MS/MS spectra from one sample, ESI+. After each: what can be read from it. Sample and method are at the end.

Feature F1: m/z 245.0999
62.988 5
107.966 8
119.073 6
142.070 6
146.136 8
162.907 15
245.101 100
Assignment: Best ion formula, uncertain: C9H18NaO6+. This ion alone may not settle the call. It comes off at 7.2 min.

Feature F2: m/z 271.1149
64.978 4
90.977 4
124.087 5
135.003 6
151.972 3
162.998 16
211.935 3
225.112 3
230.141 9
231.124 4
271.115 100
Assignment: Reads as inorganic or metal-containing ion. A better scan would help confirm this. It comes off at 7.2 min.

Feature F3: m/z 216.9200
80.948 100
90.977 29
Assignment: Reads as inorganic or metal-containing ion. A better scan would help confirm this. It comes off at 7.3 min.

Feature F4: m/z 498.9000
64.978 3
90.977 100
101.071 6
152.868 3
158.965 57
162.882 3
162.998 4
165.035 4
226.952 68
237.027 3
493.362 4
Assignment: Reads as salt cluster ion (C7H3O10F6Na6+). It comes off at 7.3 min.

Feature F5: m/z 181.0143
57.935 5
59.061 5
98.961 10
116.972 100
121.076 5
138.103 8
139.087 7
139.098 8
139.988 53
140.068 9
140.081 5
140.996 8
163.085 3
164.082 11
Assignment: Reads as nickel adduct ion (NiC6H9N3+). It comes off at 7.3 min.

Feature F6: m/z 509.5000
170.031 12
226.217 4 C14H28NO+
253.264 19 C16H33N2+
254.248 95 C16H32NO+
255.251 5
271.274 18 C16H35N2O+
275.826 4
281.296 25 C18H37N2+
282.279 100 C18H36NO+
283.283 6
299.305 20 C18H39N2O+
306.005 4
310.310 4
509.506 5 C32H65N2O2+ (precursor)
Assignment: [M+H]+ of C32H64N2O2; probably N-[2-(tetradecanoylamino)ethyl]hexadecanamide, CCCCCCCCCCCCCCCC(=O)NCCNC(=O)CCCCCCCCCCCCC or a near isomer. Class: Fatty Acyls. It comes off at 7.3 min.
Chance of each structure for C32H64N2O2 [M+H]+: N-[2-(tetradecanoylamino)ethyl]hexadecanamide, CCCCCCCCCCCCCCCC(=O)NCCNC(=O)CCCCCCCCCCCCC 0.78; none of these 0.22

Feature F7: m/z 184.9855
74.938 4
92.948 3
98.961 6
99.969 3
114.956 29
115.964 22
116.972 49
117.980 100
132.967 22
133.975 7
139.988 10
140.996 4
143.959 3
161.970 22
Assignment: Reads as inorganic or metal-containing ion. It comes off at 7.3 min.

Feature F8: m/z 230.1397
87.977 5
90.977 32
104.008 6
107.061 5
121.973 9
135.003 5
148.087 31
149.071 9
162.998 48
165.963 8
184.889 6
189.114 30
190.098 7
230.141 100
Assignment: Best ion formula, uncertain: C12H16N5+. A better scan would help confirm this. It comes off at 7.3 min.

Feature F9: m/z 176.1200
87.044 2
95.060 2 C5H7N2+ (loss of C5H7N)
107.967 7
118.086 2
121.939 2
134.071 3 C7H8N3+ (loss of C3H6)
135.092 8 C8H11N2+ (loss of C2H3N)
136.087 6 C7H10N3+ (loss of C3H4)
136.099 3 C8H12N2+•
148.087 3 C8H10N3+ (loss of C2H4)
158.071 6
159.066 3
159.091 3 C10H11N2+ (loss of NH3)
176.118 100 C10H14N3+ (precursor)
Assignment: Best ion formula, uncertain: C10H14N3+. It comes off at 7.3 min.

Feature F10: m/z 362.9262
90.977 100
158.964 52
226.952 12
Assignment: Reads as salt cluster ion (C5H5O10Na6+). It comes off at 7.3 min.

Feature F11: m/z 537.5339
56.078 2
64.978 4
89.060 2
111.027 2
147.956 2
191.834 2
281.295 29 C18H37N2+
282.279 100 C18H36NO+
283.282 7
299.305 20 C18H39N2O+
400.676 2
508.783 3
Assignment: [M+H]+ of C34H68N2O2; a weak lead is N-[2-(hexadecanoylamino)ethyl]hexadecanamide, CCCCCCCCCCCCCCCC(=O)NCCNC(=O)CCCCCCCCCCCCCCC or something close to it. It comes off at 7.4 min.
Chance of each structure for C34H68N2O2 [M+H]+: N-[2-(hexadecanoylamino)ethyl]hexadecanamide, CCCCCCCCCCCCCCCC(=O)NCCNC(=O)CCCCCCCCCCCCCCC 0.67; none of these 0.33

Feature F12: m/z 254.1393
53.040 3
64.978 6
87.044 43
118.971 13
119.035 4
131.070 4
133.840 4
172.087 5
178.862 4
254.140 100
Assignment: Fragments with one fitting formula: 172.087 C10H10N3+, 87.044 C4H7O2+. Ranked ion formulas (unconfirmed): C13H20NO4+ (35% of fragment height). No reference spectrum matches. It comes off at 7.4 min.

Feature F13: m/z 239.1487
62.982 29
73.029 17 C3H5O2+
89.060 100 C4H9O2+ from *CCOCCO
90.977 12
133.086 49 C6H13O3+ from *CCOCCOCCO
160.972 7
180.038 8
195.123 9 C8H19O5+ (loss of C2H4O)
215.092 7
239.152 10
Assignment: Likely pentaethylene glycol, OCCOCCOCCOCCOCCO (C10H22O6, [M+H]+). Class: Organooxygen compounds. It comes off at 7.4 min.
Chance of each structure for C10H22O6 [M+H]+: pentaethylene glycol, OCCOCCOCCOCCOCCO 0.84; none of these 0.16

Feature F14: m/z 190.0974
66.034 8 C4H4N+
73.029 8
84.044 15 C4H6NO+
87.977 39
104.008 71
107.060 40 C6H7N2+ (loss of C4H5NO)
108.904 6
125.071 29 C6H9N2O+ (loss of C4H3N)
148.087 19 C8H10N3+ (loss of C2H2O)
149.070 7 C8H9N2O+ (loss of C2H3N)
149.082 6
172.087 12 C10H10N3+ (loss of H2O)
173.082 7
190.096 100 C10H12N3O+ (precursor)
Assignment: Best ion formula, uncertain: C10H12N3O+. It comes off at 7.4 min.
Chance of each structure for C10H11N3O [M+H]+: Cc1cc(C)n2c(=O)cc(C)nc2n1 (in silico) 0.11; none of these 0.89

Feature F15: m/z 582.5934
54.072 1
184.866 2
281.295 38 C18H37N2+
282.278 100 C18H36NO+
283.282 9
299.305 30 C18H39N2O+
300.310 2
309.300 2
458.101 2
530.534 2
537.534 20 C34H69N2O2+ (loss of C2H7N)
Assignment: [M+NH4]+ of C36H72N2O2; a weak lead is N-[2-(hexadecanoylamino)ethyl]octadecanamide, CCCCCCCCCCCCCCCCCC(=O)NCCNC(=O)CCCCCCCCCCCCCCC or something close to it. It comes off at 7.4 min.
Chance of each structure for C36H72N2O2 [M+NH4]+: N-[2-(hexadecanoylamino)ethyl]octadecanamide, CCCCCCCCCCCCCCCCCC(=O)NCCNC(=O)CCCCCCCCCCCCCCC 0.41; none of these 0.59

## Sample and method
MS platform: Q Exactive
Study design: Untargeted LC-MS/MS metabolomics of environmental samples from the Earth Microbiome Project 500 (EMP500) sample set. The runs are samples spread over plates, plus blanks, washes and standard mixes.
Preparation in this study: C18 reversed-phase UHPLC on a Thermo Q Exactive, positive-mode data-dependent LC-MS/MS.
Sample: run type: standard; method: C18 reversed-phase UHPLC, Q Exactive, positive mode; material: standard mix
Study: EMP 500 Metabolomics
